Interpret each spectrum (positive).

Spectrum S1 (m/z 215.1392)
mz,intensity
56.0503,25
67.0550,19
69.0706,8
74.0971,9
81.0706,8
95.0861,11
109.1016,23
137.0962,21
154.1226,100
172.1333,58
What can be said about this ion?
[M+H]+ of C10H18N2O3, probably Dethiobiotin, CC1NC(=O)NC1CCCCCC(=O)O. It comes off at 5.2 min.
Possible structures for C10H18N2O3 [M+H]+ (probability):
Dethiobiotin, CC1NC(=O)NC1CCCCCC(=O)O: 76%
none of these: 24%
Fragment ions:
56.0503 C3H6N+ (loss of C7H13NO3)
67.0550 C5H7+ (loss of C5H12N2O3)
69.0706 C5H9+ (loss of C5H10N2O3)
74.0971 C4H12N+ (loss of C6H7NO3)
81.0706 C6H9+ (loss of C4H10N2O3)
95.0861 C7H11+ (loss of C3H8N2O3)
109.1016 C8H13+ (loss of C2H6N2O3)
137.0962 C9H13O+ (loss of CH6N2O2)
154.1226 C9H16NO+ (loss of CH3NO2)
172.1333 C9H18NO2+ (loss of HNCO)

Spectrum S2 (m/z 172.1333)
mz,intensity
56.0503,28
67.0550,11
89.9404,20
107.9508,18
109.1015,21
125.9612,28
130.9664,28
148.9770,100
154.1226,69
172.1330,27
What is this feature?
C9H18NO2+; most likely C9H17NO2 as [M+H]+. No structure assigned. Some main peaks are unassigned, so the spectrum may be mixed. It comes off at 5.2 min.

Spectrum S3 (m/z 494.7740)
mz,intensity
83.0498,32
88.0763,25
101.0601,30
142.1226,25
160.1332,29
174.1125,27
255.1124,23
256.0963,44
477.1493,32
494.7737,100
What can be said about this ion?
Small ions: 101.0601 C5H9O2+, 88.0763 C4H10NO+, 83.0498 C5H7O+. No confident formula. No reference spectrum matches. It comes off at 5.2 min.

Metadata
Species: Homo sapiens
Study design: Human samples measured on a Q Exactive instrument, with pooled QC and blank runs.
Method: Q Exactive
Dataset: data grenoble-08-06-2020-blabla
MassIVE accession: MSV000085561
